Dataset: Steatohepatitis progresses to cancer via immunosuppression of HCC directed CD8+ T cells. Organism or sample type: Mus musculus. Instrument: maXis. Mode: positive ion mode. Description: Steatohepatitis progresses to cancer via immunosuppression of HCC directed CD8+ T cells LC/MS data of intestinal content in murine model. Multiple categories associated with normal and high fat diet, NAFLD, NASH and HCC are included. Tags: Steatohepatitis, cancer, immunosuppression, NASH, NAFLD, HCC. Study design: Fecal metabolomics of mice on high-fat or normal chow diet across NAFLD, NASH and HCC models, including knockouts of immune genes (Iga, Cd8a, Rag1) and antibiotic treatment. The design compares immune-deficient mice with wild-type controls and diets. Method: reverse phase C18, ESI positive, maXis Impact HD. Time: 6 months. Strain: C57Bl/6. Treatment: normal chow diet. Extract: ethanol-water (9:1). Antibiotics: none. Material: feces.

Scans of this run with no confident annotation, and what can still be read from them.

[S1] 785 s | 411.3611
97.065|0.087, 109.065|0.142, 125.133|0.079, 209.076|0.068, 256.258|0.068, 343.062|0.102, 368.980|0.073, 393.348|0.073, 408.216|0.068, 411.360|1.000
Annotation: Tentative composition C29H47O+.

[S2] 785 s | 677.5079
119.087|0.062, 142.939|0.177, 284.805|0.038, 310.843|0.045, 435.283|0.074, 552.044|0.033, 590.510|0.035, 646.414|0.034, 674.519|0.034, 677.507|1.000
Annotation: Tentative composition C37H70N2NaO7+. Another ion of the same compound would help confirm this.

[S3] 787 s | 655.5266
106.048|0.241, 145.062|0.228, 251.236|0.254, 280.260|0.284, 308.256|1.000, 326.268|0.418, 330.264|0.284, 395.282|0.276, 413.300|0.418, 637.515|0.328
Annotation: Composition C37H71N2O7+; not identified further. A better scan would help confirm this.

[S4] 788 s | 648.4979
336.162|0.373, 349.166|0.424 <C22H23NO3+•>, 351.183|0.268 <C22H25NO3+•>, 364.189|0.264 <C23H26NO3+>, 615.461|0.400 <C41H61NO3+•>, 616.454|0.144, 630.486|0.791 <C42H64NO3+ loss of H2O>, 631.490|0.499, 632.492|0.169, 648.493|1.000 <precursor>
Annotation: Tentative composition C42H66NO4+.

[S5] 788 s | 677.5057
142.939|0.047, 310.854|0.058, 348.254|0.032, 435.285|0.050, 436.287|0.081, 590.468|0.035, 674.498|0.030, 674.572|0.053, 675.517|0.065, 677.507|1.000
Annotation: Composition C37H70N2NaO7+; not identified further. Another ion of the same compound would help confirm this.

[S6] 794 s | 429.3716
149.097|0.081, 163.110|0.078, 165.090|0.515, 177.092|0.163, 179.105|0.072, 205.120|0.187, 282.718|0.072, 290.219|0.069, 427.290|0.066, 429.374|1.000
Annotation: Composition C29H49O2+; not identified further.

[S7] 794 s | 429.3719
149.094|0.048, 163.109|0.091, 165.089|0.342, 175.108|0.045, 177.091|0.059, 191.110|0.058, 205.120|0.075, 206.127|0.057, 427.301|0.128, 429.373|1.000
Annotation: Composition C29H49O2+; not identified further.

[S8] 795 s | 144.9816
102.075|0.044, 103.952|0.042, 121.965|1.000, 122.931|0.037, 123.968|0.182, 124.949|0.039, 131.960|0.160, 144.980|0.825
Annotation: Likely inorganic or metal-containing ion.

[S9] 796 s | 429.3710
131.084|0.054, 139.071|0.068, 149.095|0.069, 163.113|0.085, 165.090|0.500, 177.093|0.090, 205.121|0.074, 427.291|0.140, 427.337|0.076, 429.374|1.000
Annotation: Tentative composition C29H49O2+. A better scan would help confirm this.

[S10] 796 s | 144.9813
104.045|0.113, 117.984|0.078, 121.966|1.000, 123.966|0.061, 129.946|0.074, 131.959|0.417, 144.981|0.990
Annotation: Likely inorganic or metal-containing ion.

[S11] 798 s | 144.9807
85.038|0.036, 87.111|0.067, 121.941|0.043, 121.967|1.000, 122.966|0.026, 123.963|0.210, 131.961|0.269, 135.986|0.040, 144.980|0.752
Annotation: Likely inorganic or metal-containing ion.

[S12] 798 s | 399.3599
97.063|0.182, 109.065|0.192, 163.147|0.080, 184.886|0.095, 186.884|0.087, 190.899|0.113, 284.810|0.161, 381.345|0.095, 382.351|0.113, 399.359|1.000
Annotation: Tentative composition C28H47O+.

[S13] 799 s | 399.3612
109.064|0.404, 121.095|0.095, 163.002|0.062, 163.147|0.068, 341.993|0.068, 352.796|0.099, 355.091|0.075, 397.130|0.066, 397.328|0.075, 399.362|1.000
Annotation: Tentative composition C28H47O+.

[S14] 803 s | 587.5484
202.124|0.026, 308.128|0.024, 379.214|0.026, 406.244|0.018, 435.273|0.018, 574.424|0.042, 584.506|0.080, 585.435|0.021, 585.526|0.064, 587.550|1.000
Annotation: Tentative composition C36H72N2NaO2+. Another ion of the same compound would help confirm this.

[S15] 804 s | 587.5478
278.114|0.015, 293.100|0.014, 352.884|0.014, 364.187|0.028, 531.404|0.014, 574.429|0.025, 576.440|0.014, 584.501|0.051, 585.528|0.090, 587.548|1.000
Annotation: Tentative composition C36H72N2NaO2+. Another ion of the same compound would help confirm this.

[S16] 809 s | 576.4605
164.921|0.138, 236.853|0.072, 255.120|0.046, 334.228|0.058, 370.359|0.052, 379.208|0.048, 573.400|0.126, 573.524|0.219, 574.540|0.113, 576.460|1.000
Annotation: Tentative composition C33H63NNaO5+. Another ion of the same compound would help confirm this.

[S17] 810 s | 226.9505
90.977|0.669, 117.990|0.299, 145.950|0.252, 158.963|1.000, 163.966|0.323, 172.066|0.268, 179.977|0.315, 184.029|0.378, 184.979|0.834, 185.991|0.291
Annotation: Likely inorganic or metal-containing ion. A better scan would help confirm this.

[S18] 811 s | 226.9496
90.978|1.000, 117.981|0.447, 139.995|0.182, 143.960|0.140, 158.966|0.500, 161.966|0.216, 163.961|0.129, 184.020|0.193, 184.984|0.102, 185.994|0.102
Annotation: Likely inorganic or metal-containing ion.

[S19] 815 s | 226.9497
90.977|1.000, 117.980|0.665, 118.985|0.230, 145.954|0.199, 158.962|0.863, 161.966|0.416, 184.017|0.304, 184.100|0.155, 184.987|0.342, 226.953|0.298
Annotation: Likely inorganic or metal-containing ion.

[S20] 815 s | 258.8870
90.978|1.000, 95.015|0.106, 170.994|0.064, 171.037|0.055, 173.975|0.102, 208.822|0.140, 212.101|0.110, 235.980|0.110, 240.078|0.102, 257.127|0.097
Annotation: Likely inorganic or metal-containing ion. A better scan would help confirm this.

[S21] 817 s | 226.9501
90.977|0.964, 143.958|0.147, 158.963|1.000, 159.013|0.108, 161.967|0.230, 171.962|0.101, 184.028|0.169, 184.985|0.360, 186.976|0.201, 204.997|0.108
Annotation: Likely inorganic or metal-containing ion. A better scan would help confirm this.

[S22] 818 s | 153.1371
111.092|0.061 <C6H11N2+ loss of C3H6>, 133.930|0.030, 153.137|1.000 <precursor>
Annotation: Tentative composition C9H17N2+. A better scan would help confirm this.

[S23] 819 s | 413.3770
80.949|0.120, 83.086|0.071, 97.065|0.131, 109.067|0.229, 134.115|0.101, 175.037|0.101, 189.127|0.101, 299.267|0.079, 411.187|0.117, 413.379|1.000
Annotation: Tentative composition C29H49O+.

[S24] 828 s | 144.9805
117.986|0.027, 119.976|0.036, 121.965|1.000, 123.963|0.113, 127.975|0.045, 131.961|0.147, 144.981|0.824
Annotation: Likely inorganic or metal-containing ion.

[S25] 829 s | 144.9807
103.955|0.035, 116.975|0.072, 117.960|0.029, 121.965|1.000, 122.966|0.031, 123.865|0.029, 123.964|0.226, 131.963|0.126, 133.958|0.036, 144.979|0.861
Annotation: Likely inorganic or metal-containing ion.

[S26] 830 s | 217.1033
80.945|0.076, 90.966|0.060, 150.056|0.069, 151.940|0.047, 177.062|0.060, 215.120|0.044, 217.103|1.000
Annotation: Likely inorganic or metal-containing ion. A better scan would help confirm this.

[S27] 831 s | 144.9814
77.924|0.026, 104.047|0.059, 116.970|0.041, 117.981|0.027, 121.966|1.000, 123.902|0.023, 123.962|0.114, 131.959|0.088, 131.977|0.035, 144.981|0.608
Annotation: Likely inorganic or metal-containing ion.

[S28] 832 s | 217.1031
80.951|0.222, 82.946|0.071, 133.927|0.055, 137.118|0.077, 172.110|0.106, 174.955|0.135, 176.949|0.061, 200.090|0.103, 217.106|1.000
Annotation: Likely inorganic or metal-containing ion. A better scan would help confirm this.

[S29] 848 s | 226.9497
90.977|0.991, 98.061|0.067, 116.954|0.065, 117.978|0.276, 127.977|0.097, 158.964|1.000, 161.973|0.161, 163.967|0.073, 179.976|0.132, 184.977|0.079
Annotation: Likely inorganic or metal-containing ion.

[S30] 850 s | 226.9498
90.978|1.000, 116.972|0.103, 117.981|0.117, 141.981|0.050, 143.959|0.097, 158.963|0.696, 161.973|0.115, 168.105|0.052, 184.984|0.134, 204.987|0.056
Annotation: Likely inorganic or metal-containing ion.

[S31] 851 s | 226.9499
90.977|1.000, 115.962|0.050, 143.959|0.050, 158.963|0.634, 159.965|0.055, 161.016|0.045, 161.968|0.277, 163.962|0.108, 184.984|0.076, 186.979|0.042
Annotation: Likely inorganic or metal-containing ion.

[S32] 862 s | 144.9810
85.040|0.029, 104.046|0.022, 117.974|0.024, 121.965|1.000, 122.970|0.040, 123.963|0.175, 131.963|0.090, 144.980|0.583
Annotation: Likely inorganic or metal-containing ion.

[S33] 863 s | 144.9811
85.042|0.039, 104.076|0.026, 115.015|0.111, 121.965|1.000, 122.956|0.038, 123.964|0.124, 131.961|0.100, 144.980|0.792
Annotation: Likely inorganic or metal-containing ion.

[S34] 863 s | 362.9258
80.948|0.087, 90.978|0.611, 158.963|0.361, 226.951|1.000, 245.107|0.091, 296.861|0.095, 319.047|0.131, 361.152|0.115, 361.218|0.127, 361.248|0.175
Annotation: Likely inorganic or metal-containing ion.
